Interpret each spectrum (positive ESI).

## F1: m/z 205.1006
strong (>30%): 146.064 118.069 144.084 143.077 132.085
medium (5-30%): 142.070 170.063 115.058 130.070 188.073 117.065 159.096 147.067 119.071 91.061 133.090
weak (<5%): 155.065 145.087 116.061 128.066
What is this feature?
Ion C11H13N2O2+, likely [M+H]+ of C11H12N2O2; structure open. Some main peaks are unassigned, so the spectrum may be mixed. RT = 2.1 min

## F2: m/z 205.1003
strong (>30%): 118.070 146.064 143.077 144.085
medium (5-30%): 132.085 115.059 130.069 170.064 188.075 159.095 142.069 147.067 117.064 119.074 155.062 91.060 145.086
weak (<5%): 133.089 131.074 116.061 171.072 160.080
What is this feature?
Ion C11H13N2O2+, likely [M+H]+ of C11H12N2O2; structure open. Some main peaks are unassigned, so the spectrum may be mixed. RT = 2.1 min

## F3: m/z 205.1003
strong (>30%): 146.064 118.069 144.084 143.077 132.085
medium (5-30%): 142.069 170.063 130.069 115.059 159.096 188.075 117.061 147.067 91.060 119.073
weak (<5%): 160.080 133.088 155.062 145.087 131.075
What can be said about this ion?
Ion C11H13N2O2+, likely [M+H]+ of C11H12N2O2; structure open. Some main peaks are unassigned, so the spectrum may be mixed. RT = 2.3 min

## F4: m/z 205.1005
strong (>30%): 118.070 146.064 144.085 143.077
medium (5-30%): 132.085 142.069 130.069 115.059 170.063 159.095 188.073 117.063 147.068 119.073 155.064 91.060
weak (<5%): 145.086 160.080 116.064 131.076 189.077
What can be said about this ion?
Ion C11H13N2O2+, likely [M+H]+ of C11H12N2O2; structure open. Some main peaks are unassigned, so the spectrum may be mixed. RT = 2.3 min

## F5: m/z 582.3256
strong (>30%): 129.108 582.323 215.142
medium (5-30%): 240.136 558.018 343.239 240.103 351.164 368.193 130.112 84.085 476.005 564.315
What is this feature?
Ion C26H44N7O8+, likely [M+H]+ of C26H43N7O8; structure open. RT = 2.3 min

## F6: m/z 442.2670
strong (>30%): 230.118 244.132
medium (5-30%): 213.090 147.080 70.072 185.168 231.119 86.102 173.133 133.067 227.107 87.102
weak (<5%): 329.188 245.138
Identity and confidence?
Ion C20H36N5O6+, likely [M+H]+ of C20H35N5O6; structure open. This scan alone may not settle the call. Estimated probability 0.91. RT = 2.4 min.
Peak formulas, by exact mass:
329.188 = C19H25N2O3+
230.118 = C14H16NO2+
227.107 = C15H15O2+
213.090 = C14H13O2+
173.133 = C13H17+
147.080 = C10H11O+
Candidates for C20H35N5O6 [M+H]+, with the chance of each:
CCC(C)C(N)C(=O)NC(C(=O)N1CCCC1C(=O)NC(CC(N)=O)C(=O)O)C(C)C (in silico): 7%
CC(C)CC(N)C(=O)NC(C(=O)N1CCCC1C(=O)NC(CC(N)=O)C(=O)O)C(C)C (in silico): 3%
not listed: 90%

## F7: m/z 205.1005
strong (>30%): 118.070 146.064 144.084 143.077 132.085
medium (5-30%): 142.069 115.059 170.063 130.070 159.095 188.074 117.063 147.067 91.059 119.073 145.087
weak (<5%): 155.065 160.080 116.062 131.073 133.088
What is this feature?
Ion C11H13N2O2+, likely [M+H]+ of C11H12N2O2; structure open. Some main peaks are unassigned, so the spectrum may be mixed. RT = 2.4 min

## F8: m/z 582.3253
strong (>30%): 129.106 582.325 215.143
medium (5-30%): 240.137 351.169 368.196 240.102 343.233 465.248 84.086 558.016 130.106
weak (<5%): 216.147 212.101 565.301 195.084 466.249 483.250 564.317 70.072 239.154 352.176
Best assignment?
Ion C26H44N7O8+, likely [M+H]+ of C26H43N7O8; structure open. RT = 2.4 min

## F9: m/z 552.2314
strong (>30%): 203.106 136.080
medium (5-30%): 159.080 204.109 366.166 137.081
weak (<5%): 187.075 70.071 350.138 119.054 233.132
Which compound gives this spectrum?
Tentatively CC(NC(=O)C(N)CC(=O)O)C(=O)NC(Cc1ccc(O)cc1)C(=O)N1CCCC1C(=O)NC(CO)C(=O)O or a related isomer (C24H33N5O10, [M+H]+). Class: Polypeptides. Estimated probability 0.55. RT = 2.6 min.
Peak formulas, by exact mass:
366.166 = C17H24N3O6+
187.075 = C12H11O2+
159.080 = C11H11O+
Candidates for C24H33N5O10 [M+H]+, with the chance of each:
CC(NC(=O)C(N)CC(=O)O)C(=O)NC(Cc1ccc(O)cc1)C(=O)N1CCCC1C(=O)NC(CO)C(=O)O: 55%
not listed: 45%

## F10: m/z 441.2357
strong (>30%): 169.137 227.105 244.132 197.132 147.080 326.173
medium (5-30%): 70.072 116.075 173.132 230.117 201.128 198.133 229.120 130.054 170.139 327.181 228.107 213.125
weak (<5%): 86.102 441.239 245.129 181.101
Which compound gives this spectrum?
Ion C20H33N4O7+, likely [M+H]+ of C20H32N4O7; structure open. This scan alone may not settle the call. Estimated probability 0.93. RT = 2.6 min.
Peak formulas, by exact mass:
441.239 = C20H33N4O7+ (precursor)
326.173 = C15H24N3O5+
245.129 = C14H17N2O2+
201.128 = C14H17O+
197.132 = C15H17+
173.132 = C13H17+
147.080 = C10H11O+
Candidates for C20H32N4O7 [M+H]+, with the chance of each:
CC(C)C(NC(=O)C1CCCN1)C(=O)NC(CCC(=O)O)C(=O)N1CCCC1C(=O)O (in silico): 20%
not listed: 80%

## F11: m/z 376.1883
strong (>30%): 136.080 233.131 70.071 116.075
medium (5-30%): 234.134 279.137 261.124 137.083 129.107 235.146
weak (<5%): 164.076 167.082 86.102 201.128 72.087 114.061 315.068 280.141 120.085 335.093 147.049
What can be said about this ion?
Composition C19H26N3O5+; not identified further. Some main peaks are unassigned, so the spectrum may be mixed. RT = 2.6 min

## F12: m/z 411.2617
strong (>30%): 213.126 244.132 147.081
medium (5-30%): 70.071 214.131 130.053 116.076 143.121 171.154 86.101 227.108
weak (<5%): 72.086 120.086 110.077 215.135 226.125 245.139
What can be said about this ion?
Tentatively CC(C)C(N)C(=O)NC(C(=O)N1CCCC1C(=O)N1CCCC1C(=O)O)C(C)C or a related isomer (C20H34N4O5, [M+H]+). Class: Polypeptides. Estimated probability 0.69. RT = 2.6 min.
Peak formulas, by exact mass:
147.081 = C10H11O+
Candidates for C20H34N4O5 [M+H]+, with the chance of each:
CC(C)C(N)C(=O)NC(C(=O)N1CCCC1C(=O)N1CCCC1C(=O)O)C(C)C: 69%
not listed: 31%

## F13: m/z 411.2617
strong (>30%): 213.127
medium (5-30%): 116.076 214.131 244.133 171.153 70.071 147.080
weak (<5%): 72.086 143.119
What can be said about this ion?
[M+H]+ of C20H34N4O5; probably CC(C)C(N)C(=O)NC(C(=O)N1CCCC1C(=O)N1CCCC1C(=O)O)C(C)C or a near isomer. Class: Polypeptides. Estimated probability 0.74. RT = 2.7 min.
Peak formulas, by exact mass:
213.127 = C15H17O+
147.080 = C10H11O+
Candidates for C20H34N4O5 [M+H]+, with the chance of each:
CC(C)C(N)C(=O)NC(C(=O)N1CCCC1C(=O)N1CCCC1C(=O)O)C(C)C: 74%
not listed: 26%

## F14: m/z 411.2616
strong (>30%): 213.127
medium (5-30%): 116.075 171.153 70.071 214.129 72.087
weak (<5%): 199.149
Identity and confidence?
Tentatively CC(C)C(N)C(=O)NC(C(=O)N1CCCC1C(=O)N1CCCC1C(=O)O)C(C)C or a related isomer (C20H34N4O5, [M+H]+). Class: Polypeptides. This scan alone may not settle the call. Estimated probability 0.65. RT = 2.7 min.
Peak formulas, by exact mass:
213.127 = C15H17O+
Candidates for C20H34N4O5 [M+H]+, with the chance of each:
CC(C)C(N)C(=O)NC(C(=O)N1CCCC1C(=O)N1CCCC1C(=O)O)C(C)C: 65%
not listed: 35%

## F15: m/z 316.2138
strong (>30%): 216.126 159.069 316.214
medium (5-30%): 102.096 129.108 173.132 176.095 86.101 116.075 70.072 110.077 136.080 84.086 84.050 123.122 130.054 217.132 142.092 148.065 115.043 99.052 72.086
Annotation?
Ion formula probably C16H30NO5+. This scan alone may not settle the call. Some main peaks are unassigned, so the spectrum may be mixed. RT = 2.7 min

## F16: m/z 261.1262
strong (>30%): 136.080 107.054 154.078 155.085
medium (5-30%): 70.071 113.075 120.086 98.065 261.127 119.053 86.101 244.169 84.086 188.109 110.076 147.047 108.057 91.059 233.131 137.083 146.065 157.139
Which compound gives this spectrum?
Ion formula probably C14H17N2O3+. This scan alone may not settle the call. Some main peaks are unassigned, so the spectrum may be mixed. RT = 2.7 min

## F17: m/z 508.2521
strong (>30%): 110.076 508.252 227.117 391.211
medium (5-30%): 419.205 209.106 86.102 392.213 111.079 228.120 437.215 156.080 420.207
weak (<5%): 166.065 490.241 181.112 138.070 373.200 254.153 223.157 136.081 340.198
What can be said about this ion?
Ion C22H34N7O7+, likely [M+H]+ of C22H33N7O7; structure open. Estimated probability 0.88. RT = 2.8 min.
Peak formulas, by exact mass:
508.252 = C22H34N7O7+ (precursor)
490.241 = C22H32N7O6+
437.215 = C19H29N6O6+
419.205 = C19H27N6O5+
391.211 = C18H27N6O4+
209.106 = C14H13N2+
166.065 = C12H8N+
156.080 = C11H10N+
Candidates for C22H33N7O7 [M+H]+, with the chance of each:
CC(C)CC(NC(=O)CNC(=O)C1CCC(=O)N1)C(=O)NC(Cc1cnc[nH]1)C(=O)NC(C)C(=O)O (in silico): 12%
CCC(C)C(NC(=O)CNC(=O)C1CCC(=O)N1)C(=O)NC(Cc1cnc[nH]1)C(=O)NC(C)C(=O)O (in silico): 7%
not listed: 81%

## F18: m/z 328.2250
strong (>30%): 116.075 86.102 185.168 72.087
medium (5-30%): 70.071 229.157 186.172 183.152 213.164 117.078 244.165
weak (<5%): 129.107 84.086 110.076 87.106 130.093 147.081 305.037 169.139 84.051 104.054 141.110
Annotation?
Ion formula probably C16H30N3O4+. Some main peaks are unassigned, so the spectrum may be mixed. RT = 2.8 min

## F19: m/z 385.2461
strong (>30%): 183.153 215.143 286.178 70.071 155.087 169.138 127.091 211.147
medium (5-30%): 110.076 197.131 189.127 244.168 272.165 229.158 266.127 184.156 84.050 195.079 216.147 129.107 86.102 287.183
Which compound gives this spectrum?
Ion C18H33N4O5+, likely [M+H]+ of C18H32N4O5; structure open. RT = 2.8 min

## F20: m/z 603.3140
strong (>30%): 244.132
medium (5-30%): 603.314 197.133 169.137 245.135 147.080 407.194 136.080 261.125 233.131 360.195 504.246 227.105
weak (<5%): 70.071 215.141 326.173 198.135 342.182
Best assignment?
[M+H]+ of C29H42N6O8; probably CC(C)C(N)C(=O)N1CCCC1C(=O)NC(Cc1ccc(O)cc1)C(=O)N1CCCC1C(=O)NC(CCC(N)=O)C(=O)O or a near isomer. Estimated probability 0.77. RT = 2.8 min.
Peak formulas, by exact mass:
603.314 = C29H43N6O8+ (precursor)
504.246 = C24H34N5O7+
261.125 = C14H17N2O3+
233.131 = C13H17N2O2+
197.133 = C15H17+
147.080 = C10H11O+
Candidates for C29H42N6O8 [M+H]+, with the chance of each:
CC(C)C(N)C(=O)N1CCCC1C(=O)NC(Cc1ccc(O)cc1)C(=O)N1CCCC1C(=O)NC(CCC(N)=O)C(=O)O: 77%
not listed: 23%

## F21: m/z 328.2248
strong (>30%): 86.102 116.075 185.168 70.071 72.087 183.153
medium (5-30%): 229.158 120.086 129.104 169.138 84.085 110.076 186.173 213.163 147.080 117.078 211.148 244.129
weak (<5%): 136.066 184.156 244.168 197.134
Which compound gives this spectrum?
Ion formula probably C16H30N3O4+. Some main peaks are unassigned, so the spectrum may be mixed. RT = 2.9 min

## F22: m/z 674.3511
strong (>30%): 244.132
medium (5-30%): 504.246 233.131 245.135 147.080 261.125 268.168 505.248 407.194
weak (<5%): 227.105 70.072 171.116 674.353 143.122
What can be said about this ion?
Tentatively CC(N)C(=O)NC(C(=O)N1CCCC1C(=O)NC(Cc1ccc(O)cc1)C(=O)N1CCCC1C(=O)NC(CCC(N)=O)C(=O)O)C(C)C or a related isomer (C32H47N7O9, [M+H]+). Estimated probability 0.51. RT = 2.9 min.
Peak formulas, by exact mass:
674.353 = C32H48N7O9+ (precursor)
261.125 = C14H17N2O3+
233.131 = C18H17+
147.080 = C10H11O+
Candidates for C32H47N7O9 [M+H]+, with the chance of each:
CC(N)C(=O)NC(C(=O)N1CCCC1C(=O)NC(Cc1ccc(O)cc1)C(=O)N1CCCC1C(=O)NC(CCC(N)=O)C(=O)O)C(C)C: 51%
not listed: 49%

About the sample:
Source: Staphylococcus aureus
Instrument: maXis
Preparation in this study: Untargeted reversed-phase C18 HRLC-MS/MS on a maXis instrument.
Study design: Untargeted metabolomics of Staphylococcus aureus grown in cation-adjusted Mueller-Hinton broth (CA-MHB) as part of an antimicrobial resistance metabolomics project.
Method: RP-C18 untargeted HRLC-MS/MS, maXis
Medium: CA-MHB
Project: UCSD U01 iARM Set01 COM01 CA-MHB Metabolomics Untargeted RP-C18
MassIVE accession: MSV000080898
